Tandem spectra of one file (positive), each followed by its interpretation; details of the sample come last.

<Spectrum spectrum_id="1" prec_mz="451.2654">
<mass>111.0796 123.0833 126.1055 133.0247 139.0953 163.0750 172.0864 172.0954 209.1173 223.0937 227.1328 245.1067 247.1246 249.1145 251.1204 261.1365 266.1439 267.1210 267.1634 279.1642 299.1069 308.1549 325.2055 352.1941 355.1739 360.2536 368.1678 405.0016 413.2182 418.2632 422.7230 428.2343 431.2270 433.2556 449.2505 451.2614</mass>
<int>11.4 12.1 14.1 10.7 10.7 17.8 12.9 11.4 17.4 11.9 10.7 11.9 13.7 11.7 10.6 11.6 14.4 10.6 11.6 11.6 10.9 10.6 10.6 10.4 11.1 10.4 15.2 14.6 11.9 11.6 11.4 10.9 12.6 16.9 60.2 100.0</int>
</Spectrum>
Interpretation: Mass differences fit H2O to 433.2556. By mass alone: 172.0864 C10H10N3+. No formula scored well. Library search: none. Observed at 4.0 min.

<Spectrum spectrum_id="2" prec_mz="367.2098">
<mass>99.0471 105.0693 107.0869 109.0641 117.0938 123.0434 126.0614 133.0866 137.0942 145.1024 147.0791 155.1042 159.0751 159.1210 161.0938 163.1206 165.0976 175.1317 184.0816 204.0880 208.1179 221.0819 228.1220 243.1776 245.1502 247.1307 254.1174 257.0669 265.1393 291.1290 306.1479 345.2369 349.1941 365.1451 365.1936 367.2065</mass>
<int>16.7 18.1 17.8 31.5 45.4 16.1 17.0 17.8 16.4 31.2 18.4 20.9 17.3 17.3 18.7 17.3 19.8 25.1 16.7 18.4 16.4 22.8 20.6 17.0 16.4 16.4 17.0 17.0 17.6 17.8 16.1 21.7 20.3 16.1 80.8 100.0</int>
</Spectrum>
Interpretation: By mass alone: 133.0866 C6H13O3+, 105.0693 C8H9+. No formula scored well. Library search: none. Observed at 3.9 min.

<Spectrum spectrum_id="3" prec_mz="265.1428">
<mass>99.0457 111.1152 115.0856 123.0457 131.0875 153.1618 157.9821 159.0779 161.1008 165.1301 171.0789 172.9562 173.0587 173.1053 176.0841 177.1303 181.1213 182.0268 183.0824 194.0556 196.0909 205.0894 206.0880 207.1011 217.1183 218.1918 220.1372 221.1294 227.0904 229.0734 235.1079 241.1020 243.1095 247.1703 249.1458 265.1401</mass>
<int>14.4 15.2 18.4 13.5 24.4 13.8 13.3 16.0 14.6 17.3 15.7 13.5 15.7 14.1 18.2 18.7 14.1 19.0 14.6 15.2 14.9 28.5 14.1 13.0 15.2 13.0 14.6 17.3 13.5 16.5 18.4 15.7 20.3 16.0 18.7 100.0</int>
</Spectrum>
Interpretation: Ion formula probably C13H22NaO4+. This ion alone may not settle the call. Some main peaks are unassigned, so the spectrum may be mixed. Observed at 4.0 min.

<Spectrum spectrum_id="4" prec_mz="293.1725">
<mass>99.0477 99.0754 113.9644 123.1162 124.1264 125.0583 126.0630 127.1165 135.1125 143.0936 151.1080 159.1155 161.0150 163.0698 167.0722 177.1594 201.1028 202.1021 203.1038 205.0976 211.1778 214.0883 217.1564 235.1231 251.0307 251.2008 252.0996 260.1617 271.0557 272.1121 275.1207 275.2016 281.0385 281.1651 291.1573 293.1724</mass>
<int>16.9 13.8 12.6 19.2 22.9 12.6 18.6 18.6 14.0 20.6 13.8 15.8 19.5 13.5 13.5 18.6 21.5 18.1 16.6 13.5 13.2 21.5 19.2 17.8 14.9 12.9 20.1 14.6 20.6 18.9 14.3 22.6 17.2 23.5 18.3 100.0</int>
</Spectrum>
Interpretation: Ion formula probably C15H26NaO4+. A better scan would help confirm this. Some main peaks are unassigned, so the spectrum may be mixed. Observed at 4.0 min.

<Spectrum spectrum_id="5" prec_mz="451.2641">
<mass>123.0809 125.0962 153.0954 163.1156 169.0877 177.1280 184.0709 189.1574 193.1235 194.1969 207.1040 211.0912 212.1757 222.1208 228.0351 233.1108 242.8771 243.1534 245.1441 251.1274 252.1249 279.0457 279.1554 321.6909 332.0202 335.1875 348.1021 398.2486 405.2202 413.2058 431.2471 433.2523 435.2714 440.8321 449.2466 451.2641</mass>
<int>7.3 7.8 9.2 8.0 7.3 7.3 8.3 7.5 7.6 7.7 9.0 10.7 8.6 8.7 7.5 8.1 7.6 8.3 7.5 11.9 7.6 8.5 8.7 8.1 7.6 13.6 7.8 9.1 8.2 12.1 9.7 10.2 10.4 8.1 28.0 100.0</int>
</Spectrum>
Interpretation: Mass differences fit H2O to 433.2523, C2H6O to 405.2202. By mass alone: 123.0809 C8H11O+. No formula scored well. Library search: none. Observed at 3.9 min.

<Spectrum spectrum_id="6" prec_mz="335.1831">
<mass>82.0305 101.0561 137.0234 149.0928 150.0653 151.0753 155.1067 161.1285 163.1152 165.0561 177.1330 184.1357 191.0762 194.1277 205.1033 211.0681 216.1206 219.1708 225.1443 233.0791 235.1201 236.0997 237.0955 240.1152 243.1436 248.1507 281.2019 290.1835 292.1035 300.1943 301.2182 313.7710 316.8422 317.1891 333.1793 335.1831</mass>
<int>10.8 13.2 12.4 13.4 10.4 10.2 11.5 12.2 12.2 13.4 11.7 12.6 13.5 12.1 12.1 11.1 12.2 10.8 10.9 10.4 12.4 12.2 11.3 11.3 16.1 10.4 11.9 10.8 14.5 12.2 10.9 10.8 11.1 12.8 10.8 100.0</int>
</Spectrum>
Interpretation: Ion formula probably C17H28NaO5+. A better scan would help confirm this. Observed at 4.0 min.

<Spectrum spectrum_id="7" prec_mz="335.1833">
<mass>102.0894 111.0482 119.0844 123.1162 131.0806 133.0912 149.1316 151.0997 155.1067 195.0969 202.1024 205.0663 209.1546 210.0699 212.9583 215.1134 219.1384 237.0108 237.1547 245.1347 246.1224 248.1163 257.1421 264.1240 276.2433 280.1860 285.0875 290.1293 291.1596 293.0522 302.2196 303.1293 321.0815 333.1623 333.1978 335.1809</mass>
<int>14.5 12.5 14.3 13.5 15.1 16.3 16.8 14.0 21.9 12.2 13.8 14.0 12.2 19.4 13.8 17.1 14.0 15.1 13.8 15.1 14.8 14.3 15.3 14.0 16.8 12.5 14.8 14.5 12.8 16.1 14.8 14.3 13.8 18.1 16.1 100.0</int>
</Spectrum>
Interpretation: Ion formula probably C17H28NaO5+. A better scan would help confirm this. Some main peaks are unassigned, so the spectrum may be mixed. Observed at 3.9 min.

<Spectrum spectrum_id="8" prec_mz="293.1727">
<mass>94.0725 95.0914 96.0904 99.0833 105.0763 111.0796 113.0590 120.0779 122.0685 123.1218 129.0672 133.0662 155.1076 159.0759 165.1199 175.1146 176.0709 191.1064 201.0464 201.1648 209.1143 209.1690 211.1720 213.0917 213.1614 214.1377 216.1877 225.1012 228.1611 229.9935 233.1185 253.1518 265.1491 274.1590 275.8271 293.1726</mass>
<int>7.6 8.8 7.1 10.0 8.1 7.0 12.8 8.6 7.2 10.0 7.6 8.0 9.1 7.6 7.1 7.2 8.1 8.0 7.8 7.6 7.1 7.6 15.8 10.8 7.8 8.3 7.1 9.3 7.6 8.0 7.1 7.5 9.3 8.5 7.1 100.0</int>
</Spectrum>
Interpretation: Ion formula probably C15H26NaO4+. A better scan would help confirm this. Observed at 4.0 min.

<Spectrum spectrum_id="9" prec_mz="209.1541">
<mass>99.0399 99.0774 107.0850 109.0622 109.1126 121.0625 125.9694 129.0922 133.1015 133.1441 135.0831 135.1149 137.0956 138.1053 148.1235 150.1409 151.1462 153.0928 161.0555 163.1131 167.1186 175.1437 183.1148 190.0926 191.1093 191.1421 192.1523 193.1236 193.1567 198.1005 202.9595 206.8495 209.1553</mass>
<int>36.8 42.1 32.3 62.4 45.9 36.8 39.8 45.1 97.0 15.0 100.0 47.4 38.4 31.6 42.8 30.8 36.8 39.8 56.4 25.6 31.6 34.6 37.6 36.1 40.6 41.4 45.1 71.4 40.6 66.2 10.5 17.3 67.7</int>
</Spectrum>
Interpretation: Mass differences fit H2O to 191.1421, C2H6O to 163.1131. By mass alone: 167.1186 C9H15N2O+, 133.1441 C5H17N4+, 133.1015 C10H13+, 107.0850 C8H11+. No formula scored well. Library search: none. Observed at 4.0 min.

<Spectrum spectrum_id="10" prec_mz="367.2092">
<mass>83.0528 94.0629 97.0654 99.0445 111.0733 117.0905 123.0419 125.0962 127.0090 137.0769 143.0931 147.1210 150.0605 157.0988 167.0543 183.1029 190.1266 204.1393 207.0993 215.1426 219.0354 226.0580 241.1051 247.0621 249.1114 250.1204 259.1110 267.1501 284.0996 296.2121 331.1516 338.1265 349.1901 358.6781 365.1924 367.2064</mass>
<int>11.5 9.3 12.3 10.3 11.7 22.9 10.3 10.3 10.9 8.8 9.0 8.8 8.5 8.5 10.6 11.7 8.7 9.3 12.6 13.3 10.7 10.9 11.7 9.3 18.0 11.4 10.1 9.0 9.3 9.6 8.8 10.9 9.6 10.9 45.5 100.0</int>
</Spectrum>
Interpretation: By mass alone: 99.0445 C5H7O2+, 97.0654 C6H9O+. No formula scored well. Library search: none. Observed at 3.9 min.

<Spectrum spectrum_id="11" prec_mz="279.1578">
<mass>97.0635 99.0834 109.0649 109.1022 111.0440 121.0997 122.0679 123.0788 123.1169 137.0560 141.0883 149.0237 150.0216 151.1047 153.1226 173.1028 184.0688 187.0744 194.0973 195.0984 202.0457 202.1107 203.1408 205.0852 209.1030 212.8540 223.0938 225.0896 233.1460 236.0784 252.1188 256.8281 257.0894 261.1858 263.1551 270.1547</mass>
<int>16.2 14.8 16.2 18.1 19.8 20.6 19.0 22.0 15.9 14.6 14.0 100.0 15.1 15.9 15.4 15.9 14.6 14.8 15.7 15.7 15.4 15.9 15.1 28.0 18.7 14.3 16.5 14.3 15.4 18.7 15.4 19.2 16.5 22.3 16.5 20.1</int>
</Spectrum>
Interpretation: Ion formula probably C16H23O4+. A better scan would help confirm this. Some main peaks are unassigned, so the spectrum may be mixed. Observed at 4.0 min.

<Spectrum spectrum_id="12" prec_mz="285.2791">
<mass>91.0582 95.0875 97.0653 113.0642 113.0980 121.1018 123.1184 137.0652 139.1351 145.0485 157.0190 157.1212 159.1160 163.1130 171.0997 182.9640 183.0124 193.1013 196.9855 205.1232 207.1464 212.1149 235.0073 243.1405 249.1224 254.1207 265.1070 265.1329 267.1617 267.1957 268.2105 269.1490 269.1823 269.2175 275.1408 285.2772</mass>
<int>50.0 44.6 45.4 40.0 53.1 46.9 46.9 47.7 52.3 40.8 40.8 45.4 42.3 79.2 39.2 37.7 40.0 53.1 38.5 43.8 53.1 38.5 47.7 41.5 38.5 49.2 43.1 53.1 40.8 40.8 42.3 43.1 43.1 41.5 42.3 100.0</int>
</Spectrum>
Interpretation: Ion formula probably C18H37O2+. Some main peaks are unassigned, so the spectrum may be mixed. Observed at 4.0 min.

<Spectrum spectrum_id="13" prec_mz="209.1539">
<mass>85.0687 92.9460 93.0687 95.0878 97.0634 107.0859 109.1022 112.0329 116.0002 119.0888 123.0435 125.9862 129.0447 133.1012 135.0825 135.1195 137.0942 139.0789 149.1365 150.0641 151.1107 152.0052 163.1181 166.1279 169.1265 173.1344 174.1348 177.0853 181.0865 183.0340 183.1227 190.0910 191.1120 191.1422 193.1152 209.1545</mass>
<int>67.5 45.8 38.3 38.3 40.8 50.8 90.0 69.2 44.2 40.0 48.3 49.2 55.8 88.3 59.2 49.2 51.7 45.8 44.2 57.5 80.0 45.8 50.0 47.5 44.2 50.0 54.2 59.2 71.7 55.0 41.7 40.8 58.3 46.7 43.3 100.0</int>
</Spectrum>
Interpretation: The ion is C13H21O2+. Some main peaks are unassigned, so the spectrum may be mixed. Observed at 3.9 min.

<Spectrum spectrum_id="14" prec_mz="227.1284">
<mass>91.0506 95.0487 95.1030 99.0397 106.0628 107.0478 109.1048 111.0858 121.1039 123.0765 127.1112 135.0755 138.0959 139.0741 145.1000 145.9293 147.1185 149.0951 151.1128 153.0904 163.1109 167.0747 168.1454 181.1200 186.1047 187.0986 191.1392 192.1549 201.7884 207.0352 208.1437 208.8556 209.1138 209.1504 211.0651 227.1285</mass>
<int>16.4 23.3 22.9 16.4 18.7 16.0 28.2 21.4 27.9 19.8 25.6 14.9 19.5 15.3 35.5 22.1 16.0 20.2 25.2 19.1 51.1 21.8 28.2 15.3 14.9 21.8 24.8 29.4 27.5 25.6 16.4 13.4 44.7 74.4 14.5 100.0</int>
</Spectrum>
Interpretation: Ion formula probably C12H19O4+. Some main peaks are unassigned, so the spectrum may be mixed. Observed at 3.9 min.

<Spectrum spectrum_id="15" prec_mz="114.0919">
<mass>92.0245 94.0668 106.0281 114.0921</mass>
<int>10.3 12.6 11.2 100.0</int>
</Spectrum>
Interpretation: The ion is C6H12NO+. A better scan would help confirm this. Observed at 4.0 min.

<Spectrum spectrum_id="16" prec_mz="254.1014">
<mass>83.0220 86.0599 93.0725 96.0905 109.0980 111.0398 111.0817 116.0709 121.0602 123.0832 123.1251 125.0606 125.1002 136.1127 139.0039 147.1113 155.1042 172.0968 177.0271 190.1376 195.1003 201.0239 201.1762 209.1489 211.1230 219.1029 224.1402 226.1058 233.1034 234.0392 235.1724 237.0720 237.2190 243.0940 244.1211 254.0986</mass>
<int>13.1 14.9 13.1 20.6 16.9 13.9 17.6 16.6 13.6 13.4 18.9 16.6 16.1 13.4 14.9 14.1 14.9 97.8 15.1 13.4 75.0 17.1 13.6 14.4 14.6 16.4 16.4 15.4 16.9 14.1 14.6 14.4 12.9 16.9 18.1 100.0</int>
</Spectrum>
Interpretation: Mass differences fit CO to 226.1058. By mass alone: 136.1127 C9H14N+, 125.0606 C7H9O2+, 116.0709 C5H10NO2+, 86.0599 C4H8NO+. No formula scored well. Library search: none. Observed at 4.0 min.

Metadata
Organism or sample type: Homo sapiens
Acquired on: maXis
Preparation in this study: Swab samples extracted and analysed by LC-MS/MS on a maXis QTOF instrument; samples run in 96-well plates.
Run details: material: skin of right hand
Project: Amazon skin and environmental samples
Accession: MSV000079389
